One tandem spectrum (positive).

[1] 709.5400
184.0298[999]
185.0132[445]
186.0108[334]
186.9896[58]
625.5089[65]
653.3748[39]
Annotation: Tentative formulas, best first: C37H78N2O8P+ (score 0.09, explains 86%). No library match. Retention 37.8 min.

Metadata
Species: Homo sapiens
Acquired on: LTQ Orbitrap Velos
Preparation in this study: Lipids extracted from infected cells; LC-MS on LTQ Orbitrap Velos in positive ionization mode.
Dose: MOI 5
Treatment: icSARS-CoV infection
Strain: 2B4
Method: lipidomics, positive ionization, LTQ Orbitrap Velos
Material: cells
Time: 24 h post-infection
Project: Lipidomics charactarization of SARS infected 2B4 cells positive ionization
